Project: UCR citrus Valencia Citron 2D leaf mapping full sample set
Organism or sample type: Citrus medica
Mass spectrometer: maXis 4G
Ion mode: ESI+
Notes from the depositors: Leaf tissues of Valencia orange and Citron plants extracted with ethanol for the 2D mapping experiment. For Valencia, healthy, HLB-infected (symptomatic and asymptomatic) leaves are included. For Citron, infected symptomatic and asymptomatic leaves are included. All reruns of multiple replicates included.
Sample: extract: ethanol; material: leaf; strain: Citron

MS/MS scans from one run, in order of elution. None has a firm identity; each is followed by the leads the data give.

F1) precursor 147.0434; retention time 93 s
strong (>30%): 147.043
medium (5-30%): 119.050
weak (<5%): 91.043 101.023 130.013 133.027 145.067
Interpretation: Composition C9H7O2+; not identified further. A better scan would help confirm this.

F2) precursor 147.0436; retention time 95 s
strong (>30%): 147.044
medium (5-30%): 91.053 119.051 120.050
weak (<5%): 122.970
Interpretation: Composition C9H7O2+; not identified further. A better scan would help confirm this.

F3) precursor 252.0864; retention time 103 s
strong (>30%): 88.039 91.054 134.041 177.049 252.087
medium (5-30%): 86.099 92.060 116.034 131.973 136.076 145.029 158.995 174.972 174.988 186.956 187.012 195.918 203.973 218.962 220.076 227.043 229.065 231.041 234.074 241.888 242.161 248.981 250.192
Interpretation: Composition C12H14NO5+; not identified further. Some main peaks are unassigned, so the spectrum may be mixed.

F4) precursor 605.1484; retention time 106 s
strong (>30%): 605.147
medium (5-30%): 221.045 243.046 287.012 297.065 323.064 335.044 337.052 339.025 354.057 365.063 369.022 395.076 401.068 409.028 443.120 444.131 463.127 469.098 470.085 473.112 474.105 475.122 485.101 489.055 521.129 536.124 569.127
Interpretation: Best ion formula, uncertain: C26H30NaO15+. A better scan would help confirm this. (p = 0.79).
Peak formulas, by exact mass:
- m/z 221.045 C11H9O5+
- m/z 243.046 C8H12NaO7+
- m/z 335.044 C8H15O14+
- m/z 365.063 C18H14NaO7+
- m/z 369.022 C16H10NaO9+
- m/z 443.120 C19H23O12+ (loss of C7H7NaO3)
- m/z 469.098 C20H21O13+ (loss of C6H9NaO2)
- m/z 485.101 C22H22NaO11+ (loss of C4H8O4)
- m/z 605.147 precursor

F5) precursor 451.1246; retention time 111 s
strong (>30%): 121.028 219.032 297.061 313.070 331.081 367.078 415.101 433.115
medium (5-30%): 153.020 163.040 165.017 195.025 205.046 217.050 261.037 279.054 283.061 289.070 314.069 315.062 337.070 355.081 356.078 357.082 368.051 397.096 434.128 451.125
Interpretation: Likely formula C21H22O11 ([M+H]+, ion C21H23O11+). A better scan would help confirm this. (p = 0.71).
Chance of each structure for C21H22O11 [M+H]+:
- 6C-glucosyl-2-hydroxynaringenin, O=C(CC(=O)c1c(O)cc(O)c(C2OC(CO)C(O)C(O)C2O)c1O)c1ccc(O)cc1 (0.12)
- Eriodictyol-8-glucoside, O=C1CC(c2ccc(O)c(O)c2)Oc2c1c(O)cc(O)c2C1OC(CO)C(O)C(O)C1O (0.04)
- O=C1CC(c2ccc(O)c(O)c2)Oc2cc(O)c(C3OC(CO)C(O)C(O)C3O)c(O)c21 (0.03)
- none of these (0.81)
Peak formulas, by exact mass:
- m/z 121.028 C7H5O2+
- m/z 165.017 C8H5O4+
- m/z 217.050 C12H9O4+
- m/z 261.037 C13H9O6+ (loss of C8H14O5)
- m/z 283.061 C16H11O5+ (loss of C5H12O6)
- m/z 289.070 C15H13O6+ (loss of C6H10O5)
- m/z 297.061 C13H13O8+ (loss of C8H10O3)
- m/z 313.070 C17H13O6+ (loss of C4H10O5)
- m/z 315.062 C20H11O4+ (loss of CH12O7)
- m/z 331.081 C17H15O7+ (loss of C4H8O4)
- m/z 337.070 C19H13O6+ (loss of C2H10O5)
- m/z 355.081 C19H15O7+ (loss of C2H8O4)
- m/z 357.082 C15H17O10+ (loss of C6H6O)
- m/z 367.078 C20H15O7+ (loss of CH8O4)
- m/z 415.101 C21H19O9+ (loss of 2 H2O)
- m/z 433.115 C21H21O10+ (loss of H2O)
- m/z 451.125 precursor

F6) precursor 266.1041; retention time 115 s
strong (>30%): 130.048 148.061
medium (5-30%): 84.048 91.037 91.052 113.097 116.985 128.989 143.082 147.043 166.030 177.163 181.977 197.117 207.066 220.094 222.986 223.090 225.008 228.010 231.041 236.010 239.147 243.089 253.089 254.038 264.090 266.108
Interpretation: Best ion formula, uncertain: C13H16NO5+. Some main peaks are unassigned, so the spectrum may be mixed.

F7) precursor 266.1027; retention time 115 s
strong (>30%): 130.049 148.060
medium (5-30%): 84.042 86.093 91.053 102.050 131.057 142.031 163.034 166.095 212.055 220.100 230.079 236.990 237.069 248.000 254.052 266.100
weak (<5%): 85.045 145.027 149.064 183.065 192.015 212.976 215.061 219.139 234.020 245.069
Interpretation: Likely formula C13H15NO5 ([M+H]+, ion C13H16NO5+). A better scan would help confirm this. (p = 0.83).
Chance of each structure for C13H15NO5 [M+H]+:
- N-Phenylacetylglutamic acid, O=C(O)CCC(NC(=O)Cc1ccccc1)C(=O)O (0.31)
- CC(C(=O)O)C(NC(=O)Cc1ccccc1)C(=O)O (in silico) (0.05)
- none of these (0.64)
Peak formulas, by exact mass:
- m/z 91.053 C7H7+ (loss of C6H9NO5)
- m/z 130.049 C5H8NO3+ (loss of C8H8O2)
- m/z 148.060 C5H10NO4+ (loss of C8H6O)
- m/z 183.065 C9H11O4+ (loss of C4H5NO)
- m/z 212.055 C9H10NO5+ (loss of C4H6)
- m/z 230.079 C13H12NO3+ (loss of 2 H2O)
- m/z 266.100 precursor

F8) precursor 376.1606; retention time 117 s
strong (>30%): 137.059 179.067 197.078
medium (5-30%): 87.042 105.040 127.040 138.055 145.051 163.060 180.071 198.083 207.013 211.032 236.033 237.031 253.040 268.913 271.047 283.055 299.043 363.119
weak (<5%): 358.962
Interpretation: Likely formula C16H22O9 ([M+NH4]+, ion C16H26NO9+). Some main peaks are unassigned, so the spectrum may be mixed.

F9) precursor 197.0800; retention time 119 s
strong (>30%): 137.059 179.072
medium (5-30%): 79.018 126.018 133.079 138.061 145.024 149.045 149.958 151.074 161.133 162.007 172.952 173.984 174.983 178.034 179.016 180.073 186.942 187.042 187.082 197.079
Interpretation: Composition C10H13O4+; not identified further. A better scan would help confirm this.

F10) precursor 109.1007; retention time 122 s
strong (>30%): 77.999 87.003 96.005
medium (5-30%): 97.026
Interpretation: Best ion formula, uncertain: C8H13+. A better scan would help confirm this. Some main peaks are unassigned, so the spectrum may be mixed.

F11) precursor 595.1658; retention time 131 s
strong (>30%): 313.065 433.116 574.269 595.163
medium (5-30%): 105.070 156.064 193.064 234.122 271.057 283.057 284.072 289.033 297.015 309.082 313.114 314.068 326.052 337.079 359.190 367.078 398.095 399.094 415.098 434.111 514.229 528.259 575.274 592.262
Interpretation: Composition C27H31O15+; not identified further.

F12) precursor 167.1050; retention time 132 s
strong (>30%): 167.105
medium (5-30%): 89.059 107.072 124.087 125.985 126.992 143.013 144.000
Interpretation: Best ion formula, uncertain: C6H11N6+. A better scan would help confirm this.

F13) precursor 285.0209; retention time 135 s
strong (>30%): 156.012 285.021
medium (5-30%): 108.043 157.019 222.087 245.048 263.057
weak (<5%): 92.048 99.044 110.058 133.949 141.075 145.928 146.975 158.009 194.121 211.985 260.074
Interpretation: Likely Sulfaclozine, Nc1ccc(S(=O)(=O)Nc2cncc(Cl)n2)cc1 or a close isomer (C10H9ClN4O2S, [M+H]+). Likely class: Benzene and substituted derivatives. (p = 0.83).
Chance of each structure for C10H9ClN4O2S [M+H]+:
- Sulfaclozine, Nc1ccc(S(=O)(=O)Nc2cncc(Cl)n2)cc1 (0.33)
- Sulfachloropyridazine, Nc1ccc(S(=O)(=O)Nc2ccc(Cl)nn2)cc1 (0.21)
- none of these (0.46)
Peak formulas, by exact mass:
- m/z 99.044 C5H7O2+ (loss of C5H3ClN4S)
- m/z 156.012 C6H6NO2S+ (loss of C4H4ClN3)
- m/z 285.021 precursor

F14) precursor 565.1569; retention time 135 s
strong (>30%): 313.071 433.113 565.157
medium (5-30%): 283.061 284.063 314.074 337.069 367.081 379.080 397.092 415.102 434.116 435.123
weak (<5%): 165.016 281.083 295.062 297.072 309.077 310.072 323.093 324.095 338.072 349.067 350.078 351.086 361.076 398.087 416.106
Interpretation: Tentatively O=c1cc(-c2ccc(O)cc2)oc2c(C3OC(CO)C(O)C(O)C3OC3OC(CO)C(O)C3O)c(O)cc(O)c12 or a related isomer (C26H28O14, [M+H]+). Likely class: Flavonoids. (p = 0.52).
Chance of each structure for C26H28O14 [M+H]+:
- Isovitexin 2''-O-arabinoside, O=c1cc(-c2ccc(O)cc2)oc2cc(O)c(C3OC(CO)C(O)C(O)C3OC3OCC(O)C(O)C3O)c(O)c12 (0.10)
- O=c1cc(-c2ccc(O)cc2)oc2c(C3OC(CO)C(O)C(O)C3OC3OCC(O)C(O)C3O)c(O)cc(O)c12 (0.06)
- O=c1cc(-c2ccc(O)cc2)oc2c(C3OC(CO)C(O)C(O)C3OC3OC(CO)C(O)C3O)c(O)cc(O)c12 (0.04)
- none of these (0.80)
Peak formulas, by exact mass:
- m/z 283.061 C16H11O5+
- m/z 313.071 C17H13O6+
- m/z 337.069 C19H13O6+
- m/z 367.081 C20H15O7+ (loss of C6H14O7)
- m/z 397.092 C21H17O8+ (loss of C5H12O6)
- m/z 415.102 C21H19O9+ (loss of C5H10O5)
- m/z 433.113 C21H21O10+ (loss of C5H8O4)
- m/z 565.157 precursor

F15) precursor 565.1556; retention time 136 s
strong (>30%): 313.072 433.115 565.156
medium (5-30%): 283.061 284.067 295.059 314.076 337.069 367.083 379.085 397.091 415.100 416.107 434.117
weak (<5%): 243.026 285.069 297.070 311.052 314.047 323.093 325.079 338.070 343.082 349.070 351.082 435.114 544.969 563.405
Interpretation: Tentatively O=c1cc(-c2ccc(O)cc2)oc2c(C3OC(CO)C(O)C(O)C3OC3OC(CO)C(O)C3O)c(O)cc(O)c12 or a related isomer (C26H28O14, [M+H]+). Likely class: Flavonoids. (p = 0.52).
Chance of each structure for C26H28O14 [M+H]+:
- Isovitexin 2''-O-arabinoside, O=c1cc(-c2ccc(O)cc2)oc2cc(O)c(C3OC(CO)C(O)C(O)C3OC3OCC(O)C(O)C3O)c(O)c12 (0.10)
- O=c1cc(-c2ccc(O)cc2)oc2c(C3OC(CO)C(O)C(O)C3OC3OCC(O)C(O)C3O)c(O)cc(O)c12 (0.06)
- O=c1cc(-c2ccc(O)cc2)oc2c(C3OC(CO)C(O)C(O)C3OC3OC(CO)C(O)C3O)c(O)cc(O)c12 (0.04)
- none of these (0.80)
Peak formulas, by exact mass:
- m/z 283.061 C16H11O5+
- m/z 295.059 C17H11O5+
- m/z 311.052 C17H11O6+
- m/z 313.072 C17H13O6+
- m/z 323.093 C19H15O5+
- m/z 337.069 C19H13O6+
- m/z 343.082 C18H15O7+
- m/z 379.085 C14H19O12+ (loss of C12H10O2)
- m/z 397.091 C21H17O8+ (loss of C5H12O6)
- m/z 415.100 C21H19O9+ (loss of C5H10O5)
- m/z 433.115 C21H21O10+ (loss of C5H8O4)
- m/z 435.114 C17H23O13+ (loss of C9H6O)
- m/z 565.156 precursor
